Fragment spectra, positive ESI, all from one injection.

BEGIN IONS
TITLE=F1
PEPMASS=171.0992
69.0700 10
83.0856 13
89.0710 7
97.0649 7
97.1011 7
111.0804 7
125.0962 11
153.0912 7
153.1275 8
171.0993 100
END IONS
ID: By mass alone: 97.0649 C6H9O+. tR 1408 s.

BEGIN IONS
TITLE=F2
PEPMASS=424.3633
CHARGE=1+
57.0702 18 C4H9+
60.0598 7
71.0857 25 C5H11+
85.1013 15 C6H13+
89.0598 100
133.0861 92
177.1123 16
239.1490 39 C10H23O6+ (loss of C12H27N)
257.2484 14
407.3372 71 C22H47O6+ (loss of NH3)
END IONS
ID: Likely Laureth-5, CCCCCCCCCCCCOCCOCCOCCOCCOCCO or a close isomer (C22H46O6, [M+NH4]+). Class: Organooxygen compounds. tR 1398 s.
Possible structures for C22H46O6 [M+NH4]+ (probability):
Laureth-5, CCCCCCCCCCCCOCCOCCOCCOCCOCCO 74%
none of these 26%

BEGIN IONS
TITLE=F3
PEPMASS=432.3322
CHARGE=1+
83.0855 10 C6H11+
95.0858 10 C7H11+
97.1011 8 C7H13+
113.0961 18 C7H13O+
117.0548 38 C5H9O3+
151.1117 8 C10H15O+
216.8010 17
299.2582 25 C18H35O3+ (loss of C5H11NO3)
355.2855 33 C21H39O4+ (loss of C2H7NO2)
397.2950 100 C23H41O5+ (loss of H2O + NH3)
END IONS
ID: Tentative composition C23H46NO6+. tR 1401 s.

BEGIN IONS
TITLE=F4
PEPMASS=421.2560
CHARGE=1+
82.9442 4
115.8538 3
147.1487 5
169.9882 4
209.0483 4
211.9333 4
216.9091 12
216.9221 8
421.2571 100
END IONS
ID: Tentative composition C22H38NaO6+. This ion alone may not settle the call. tR 1394 s.

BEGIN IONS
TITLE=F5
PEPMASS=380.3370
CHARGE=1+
57.0702 17 C4H9+
71.0857 20 C5H11+
85.1013 11 C6H13+
89.0598 100
133.0861 59
151.0965 10 C6H15O4+
177.1125 15
195.1230 56 C8H19O5+ (loss of C12H27N)
218.9595 8
363.3106 95 C20H43O5+ (loss of NH3)
END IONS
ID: Likely 3,6,9,12-Tetraoxatetracosan-1-ol, CCCCCCCCCCCCOCCOCCOCCOCCO or a close isomer (C20H42O5, [M+NH4]+). Class: Organooxygen compounds. tR 1399 s.
Possible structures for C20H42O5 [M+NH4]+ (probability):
3,6,9,12-Tetraoxatetracosan-1-ol, CCCCCCCCCCCCOCCOCCOCCOCCO 81%
2-[2-[2-[2-(3-methylundecoxy)ethoxy]ethoxy]ethoxy]ethanol, CCCCCCCCC(C)CCOCCOCCOCCOCCO 6%
none of these 13%

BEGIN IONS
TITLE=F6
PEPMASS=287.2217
111.1169 58 C8H15+ (loss of C8H16O4)
121.1013 43 C9H13+ (loss of C7H18O4)
135.1169 54 C10H15+ (loss of C6H16O4)
149.1327 44 C11H17+ (loss of C5H14O4)
177.1639 83 C13H21+ (loss of C3H10O4)
195.1745 78 C13H23O+ (loss of C3H8O3)
219.2109 100
227.2006 98 C14H27O2+ (loss of C2H4O2)
237.2214 80
269.2473 44
END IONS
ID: C16H31O4+; most likely C16H30O4 as [M+H]+. No structure assigned. Class: Fatty Acyls. tR 1404 s.

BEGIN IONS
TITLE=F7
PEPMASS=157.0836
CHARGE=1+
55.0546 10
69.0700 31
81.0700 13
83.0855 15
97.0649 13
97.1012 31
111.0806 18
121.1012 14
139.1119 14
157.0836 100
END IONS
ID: Tentative composition C6H14NaO3+. A better scan would help confirm this. tR 1408 s.

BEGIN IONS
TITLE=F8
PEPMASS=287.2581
95.0856 51 C7H11+ (loss of C10H24O3)
109.1013 45 C8H13+ (loss of C9H22O3)
121.1012 52 C9H13+ (loss of C8H22O3)
163.1482 51
177.1639 65
187.1483 67
205.1589 100
219.2110 73 C16H27+ (loss of CH8O3)
237.1851 99
237.2214 63 C16H29O+ (loss of CH6O2)
END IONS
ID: C17H35O3+; most likely C17H34O3 as [M+H]+. No structure assigned. Class: Fatty Acyls. tR 1387 s.

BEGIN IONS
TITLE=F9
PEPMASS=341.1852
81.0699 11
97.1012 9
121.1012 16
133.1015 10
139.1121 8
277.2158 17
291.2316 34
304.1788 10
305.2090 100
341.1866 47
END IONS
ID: Losses from the precursor: HCl to 305.2090. By mass alone: 139.1121 C9H15O+, 133.1015 C10H13+, 121.1012 C9H13+, 97.1012 C7H13+, 81.0699 C6H9+. tR 1421 s.

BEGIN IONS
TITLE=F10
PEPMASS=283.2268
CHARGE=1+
109.1013 16 C8H13+ (loss of C9H18O3)
113.0961 24 C7H13O+ (loss of C10H18O2)
121.1012 18 C9H13+ (loss of C8H18O3)
125.0962 57 C8H13O+ (loss of C9H18O2)
135.1169 16 C10H15+ (loss of C7H16O3)
155.1067 35 C9H15O2+ (loss of C8H16O)
205.1951 19 C15H25+ (loss of C2H6O3)
223.2058 17 C15H27O+ (loss of C2H4O2)
233.1901 25 C16H25O+ (loss of CH6O2)
251.2007 100 C16H27O2+ (loss of CH4O)
END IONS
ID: Tentatively the lipid FA 16:2;O methyl ester (C17H30O3, [M+H]+). tR 1388 s.

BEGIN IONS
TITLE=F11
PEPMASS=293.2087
67.0544 15 C5H7+
81.0700 26 C6H9+
95.0856 37 C7H11+ (loss of C9H19NaO3)
109.1013 21 C8H13+ (loss of C8H17NaO3)
121.1013 12 C9H13+ (loss of C7H17NaO3)
123.1169 13 C9H15+ (loss of C7H15NaO3)
149.0235 14
163.0393 13
261.2214 11
293.2094 100 C16H30NaO3+ (precursor)
END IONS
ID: Tentative composition C16H30NaO3+. This ion alone may not settle the call. tR 1393 s.

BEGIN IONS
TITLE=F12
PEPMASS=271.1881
69.0700 23 C5H9+
83.0856 23 C6H11+ (loss of C7H17NaO4)
95.0856 28 C7H11+ (loss of C6H17NaO4)
97.1013 28 C7H13+ (loss of C6H15NaO4)
99.0805 32 C6H11O+ (loss of C7H17NaO3)
109.1013 20 C8H13+ (loss of C5H15NaO4)
111.1170 19 C8H15+ (loss of C5H13NaO4)
217.1952 32
225.2214 20
271.1884 100 C13H28NaO4+ (precursor)
END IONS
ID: C13H28NaO4+; most likely C13H28O4 as [M+Na]+. No structure assigned. Class: Organooxygen compounds. This ion alone may not settle the call. tR 1430 s.

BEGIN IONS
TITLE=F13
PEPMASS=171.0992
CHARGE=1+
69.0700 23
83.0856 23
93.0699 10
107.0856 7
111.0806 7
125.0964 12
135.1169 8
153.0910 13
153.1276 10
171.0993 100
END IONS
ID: Unknown. tR 1385 s.

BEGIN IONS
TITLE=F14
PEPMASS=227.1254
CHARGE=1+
69.0700 13 C5H9+ (loss of C5H11NaO4)
83.0856 9 C6H11+ (loss of C4H9NaO4)
93.0701 9 C7H9+ (loss of C3H11NaO4)
95.0854 10 C7H11+ (loss of C3H9NaO4)
97.1013 13 C7H13+ (loss of C3H7NaO4)
121.1014 8 C9H13+ (loss of CH7NaO4)
177.1641 14
195.1743 17
217.8392 9
227.1258 100 C10H20NaO4+ (precursor)
END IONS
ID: C10H20NaO4+; most likely C10H20O4 as [M+Na]+. No structure assigned. tR 1385 s.

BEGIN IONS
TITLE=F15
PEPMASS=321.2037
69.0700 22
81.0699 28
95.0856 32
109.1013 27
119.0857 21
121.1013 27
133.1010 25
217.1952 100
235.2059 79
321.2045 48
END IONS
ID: Ranked ion formulas (unconfirmed): C17H30NaO4+ 0.22. By mass alone: 121.1013 C9H13+, 119.0857 C9H11+, 109.1013 C8H13+, 95.0856 C7H11+, 81.0699 C6H9+, 69.0700 C5H9+. tR 1416 s.

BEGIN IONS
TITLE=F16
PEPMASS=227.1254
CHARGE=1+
69.0700 10 C5H9+ (loss of C5H11NaO4)
83.0856 10 C6H11+ (loss of C4H9NaO4)
95.0856 12 C7H11+ (loss of C3H9NaO4)
97.1012 10 C7H13+ (loss of C3H7NaO4)
107.0854 8 C8H11+ (loss of C2H9NaO4)
121.1013 14 C9H13+ (loss of CH7NaO4)
135.1168 10 C10H15+ (loss of H5NaO4)
177.1640 36
195.1744 19
227.1256 100 C10H20NaO4+ (precursor)
END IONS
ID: C10H20NaO4+; most likely C10H20O4 as [M+Na]+. No structure assigned. tR 1409 s.

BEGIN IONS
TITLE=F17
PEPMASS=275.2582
57.0702 48 C4H9+
71.0856 46 C5H11+
85.1012 32 C6H13+ (loss of C10H22O3)
89.0598 100
103.0389 8
107.0703 97 C4H11O3+ (loss of C12H24)
117.0546 31
135.0653 9
147.1170 8
216.1849 18
END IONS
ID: Likely 2-(2-dodecoxyethoxy)ethanol, CCCCCCCCCCCCOCCOCCO or a close isomer (C16H34O3, [M+H]+). Class: Organooxygen compounds. tR 1403 s.
Possible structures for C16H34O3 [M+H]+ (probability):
2-(2-dodecoxyethoxy)ethanol, CCCCCCCCCCCCOCCOCCO 75%
none of these 25%

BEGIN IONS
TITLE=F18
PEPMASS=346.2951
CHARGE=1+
95.0856 15 C7H11+
109.1013 16 C8H13+
155.1430 17 C10H19O+ (loss of C9H21NO3)
251.2368 19 C17H31O+ (loss of C2H9NO3)
261.2207 14 C18H29O+ (loss of CH11NO3)
279.2321 61 C18H31O2+ (loss of CH9NO2)
297.2421 27 C18H33O3+ (loss of CH7NO)
300.2683 83
311.2574 20 C19H35O3+ (loss of H2O + NH3)
328.2635 100
END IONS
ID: C19H40NO4+; most likely C19H36O4 as [M+NH4]+. No structure assigned. tR 1407 s.

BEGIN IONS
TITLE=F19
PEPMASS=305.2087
81.0699 2 C6H9+
95.0855 3 C7H11+
109.1011 2 C8H13+ (loss of C9H17NaO3)
135.1168 2 C10H15+ (loss of C7H15NaO3)
178.1674 2
217.1952 5 C16H25+ (loss of CH5NaO3)
235.2058 4 C16H27O+ (loss of CH3NaO2)
245.1912 2
274.2095 11
305.2089 100 C17H30NaO3+ (precursor)
END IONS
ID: Ion formula C17H30NaO3+; adduct and structure open. This ion alone may not settle the call. tR 1414 s.

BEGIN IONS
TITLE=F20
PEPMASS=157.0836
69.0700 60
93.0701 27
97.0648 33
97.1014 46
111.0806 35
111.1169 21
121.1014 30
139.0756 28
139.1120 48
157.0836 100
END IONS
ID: C6H14NaO3+; most likely C6H14O3 as [M+Na]+. No structure assigned. tR 1387 s.

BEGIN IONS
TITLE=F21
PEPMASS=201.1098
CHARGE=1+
67.0544 8 C5H7+ (loss of C3H11NaO4)
71.0492 8 C4H7O+ (loss of C4H11NaO3)
81.0699 6 C6H9+ (loss of C2H9NaO4)
93.0700 6 C7H9+ (loss of CH9NaO4)
95.0857 23 C7H11+ (loss of CH7NaO4)
109.1013 20 C8H13+ (loss of H5NaO4)
119.0857 17
123.1170 12
137.0962 31
201.1100 100 C8H18NaO4+ (precursor)
END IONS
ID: Tentative composition C8H18NaO4+. This spectrum alone may not be enough to confirm it. tR 1413 s.
Possible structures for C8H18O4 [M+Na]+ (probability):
2-(2-(2-ethoxyethoxy)ethoxy)ethanol, COCCOCCOCCOC 13%
none of these 87%

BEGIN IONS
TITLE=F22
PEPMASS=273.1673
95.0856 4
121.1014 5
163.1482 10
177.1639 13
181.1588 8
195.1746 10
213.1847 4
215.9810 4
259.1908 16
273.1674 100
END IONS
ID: By mass alone: 163.1482 C12H19+, 121.1014 C9H13+, 95.0856 C7H11+. tR 1394 s.

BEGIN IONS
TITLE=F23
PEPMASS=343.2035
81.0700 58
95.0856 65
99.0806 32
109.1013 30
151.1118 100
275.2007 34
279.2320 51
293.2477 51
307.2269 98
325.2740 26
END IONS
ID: Losses from the precursor: HCl to 307.2269. By mass alone: 151.1118 C10H15O+, 109.1013 C8H13+, 99.0806 C6H11O+, 95.0856 C7H11+, 81.0700 C6H9+. tR 1403 s.

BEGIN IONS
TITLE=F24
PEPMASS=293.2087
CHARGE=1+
67.0543 9 C5H7+
81.0700 15 C6H9+
95.0857 17 C7H11+ (loss of C9H19NaO3)
101.0598 8 C5H9O2+ (loss of C11H21NaO)
109.1012 12 C8H13+ (loss of C8H17NaO3)
123.1168 7 C9H15+ (loss of C7H15NaO3)
137.1326 4 C10H17+ (loss of C6H13NaO3)
149.1328 4 C11H17+ (loss of C5H13NaO3)
261.2223 6
293.2089 100 C16H30NaO3+ (precursor)
END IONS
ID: C16H30NaO3+; most likely C16H30O3 as [M+Na]+. No structure assigned. Class: Fatty Acyls. This ion alone may not settle the call. tR 1414 s.

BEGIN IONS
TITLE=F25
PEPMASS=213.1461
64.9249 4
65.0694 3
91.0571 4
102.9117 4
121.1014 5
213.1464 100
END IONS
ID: Ion formula C10H22NaO3+; adduct and structure open. This ion alone may not settle the call. tR 1420 s.

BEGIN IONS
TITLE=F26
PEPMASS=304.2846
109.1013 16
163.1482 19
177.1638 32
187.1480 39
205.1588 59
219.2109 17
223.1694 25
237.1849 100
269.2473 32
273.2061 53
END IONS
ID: Ion formula C17H38NO3+; adduct and structure open. This ion alone may not settle the call. Much of the strong signal is not assigned to this ion. tR 1388 s.

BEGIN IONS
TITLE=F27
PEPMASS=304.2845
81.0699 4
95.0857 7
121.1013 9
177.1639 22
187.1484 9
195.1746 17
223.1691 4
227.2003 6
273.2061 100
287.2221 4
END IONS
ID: Ion formula C17H38NO3+; adduct and structure open. A better scan would help confirm this. Much of the strong signal is not assigned to this ion. tR 1410 s.

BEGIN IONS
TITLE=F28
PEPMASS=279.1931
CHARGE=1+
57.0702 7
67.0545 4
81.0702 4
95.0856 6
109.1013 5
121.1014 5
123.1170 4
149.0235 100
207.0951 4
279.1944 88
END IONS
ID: Ion formula C15H28NaO3+; adduct and structure open. This ion alone may not settle the call. tR 1394 s.

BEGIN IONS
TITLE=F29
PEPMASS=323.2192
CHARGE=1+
95.0856 8 C7H11+
107.0856 5 C8H11+
147.1166 6 C11H15+ (loss of C6H17NaO4)
193.1229 14
245.1907 13 C17H25O+ (loss of H7NaO3)
263.2009 13 C17H27O2+ (loss of H5NaO2)
273.1858 11
291.1960 29
305.2107 7
323.2198 100 C17H32NaO4+ (precursor)
END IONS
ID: C17H32NaO4+; most likely C17H32O4 as [M+Na]+. No structure assigned. This ion alone may not settle the call. tR 1408 s.

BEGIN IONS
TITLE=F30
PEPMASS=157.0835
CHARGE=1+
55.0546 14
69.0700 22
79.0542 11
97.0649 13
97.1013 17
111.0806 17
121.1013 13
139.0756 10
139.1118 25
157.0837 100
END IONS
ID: Tentative composition C6H14NaO3+. A better scan would help confirm this. tR 1432 s.

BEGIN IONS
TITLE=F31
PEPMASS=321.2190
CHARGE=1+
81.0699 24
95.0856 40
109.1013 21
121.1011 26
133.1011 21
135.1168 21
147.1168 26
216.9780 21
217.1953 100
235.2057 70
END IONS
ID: Ranked ion formulas (unconfirmed): C16H34O4P+ 0.68; C21H30NaO+ 0.08. If right, neutral C16H33O4P, [M+H]+. Assuming C16H34O4P+: assigned ions: 235.2057 C16H27O+, 217.1953 C16H25+, 147.1168 C11H15+, 135.1168 C10H15+, 133.1011 C10H13+, 121.1011 C9H13+, 109.1013 C8H13+, 95.0856 C7H11+, 81.0699 C6H9+. tR 1416 s.

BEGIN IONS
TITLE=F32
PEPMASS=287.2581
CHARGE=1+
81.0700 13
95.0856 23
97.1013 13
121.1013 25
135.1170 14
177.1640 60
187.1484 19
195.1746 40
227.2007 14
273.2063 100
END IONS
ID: C17H35O3+; most likely C17H34O3 as [M+H]+. No structure assigned. Much of the strong signal is not assigned to this ion. tR 1408 s.

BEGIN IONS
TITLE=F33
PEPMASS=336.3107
57.0702 17 C4H9+
71.0856 22 C5H11+
85.1013 16 C6H13+
89.0598 90
107.0706 8 C4H11O3+
111.1170 4 C8H15+
133.0861 30
151.0967 100 C6H15O4+ (loss of C12H27N)
215.8594 16
319.2845 52 C18H39O4+ (loss of NH3)
END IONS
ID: Tentatively Triethylene Glycol Monododecyl Ether, CCCCCCCCCCCCOCCOCCOCCO or a related isomer (C18H38O4, [M+NH4]+). Class: Organooxygen compounds. tR 1400 s.
Possible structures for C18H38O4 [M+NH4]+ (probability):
Triethylene Glycol Monododecyl Ether, CCCCCCCCCCCCOCCOCCOCCO 58%
2-[2-[2-(10-methylundecoxy)ethoxy]ethoxy]ethanol, CC(C)CCCCCCCCCOCCOCCOCCO 6%
2-[2-[2-(3-methylundecoxy)ethoxy]ethoxy]ethanol, CCCCCCCCC(C)CCOCCOCCOCCO 5%
2-[2-[2-(9-methylundecoxy)ethoxy]ethoxy]ethanol, CCC(C)CCCCCCCCOCCOCCOCCO 4%
2-[2-[2-(5-methylundecoxy)ethoxy]ethoxy]ethanol, CCCCCCC(C)CCCCOCCOCCOCCO 3%
none of these 24%

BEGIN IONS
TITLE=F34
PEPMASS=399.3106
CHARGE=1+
81.0699 20 C6H9+
83.0856 21 C6H11+
95.0856 30 C7H11+
117.0546 44 C5H9O3+
121.1013 22 C9H13+
135.1169 22 C10H15+
247.2423 21 C18H31+ (loss of C5H12O5)
265.2529 53 C18H33O+ (loss of C5H10O4)
339.2895 100 C21H39O3+ (loss of C2H4O2)
399.3091 79 C23H43O5+ (precursor)
END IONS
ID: Tentative composition C23H43O5+. tR 1403 s.

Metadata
Source given for the study: environmental samples
This injection: material: algae extract 45% in marine DOM; extract: PPL solid-phase extraction; method: laboratory 24
Data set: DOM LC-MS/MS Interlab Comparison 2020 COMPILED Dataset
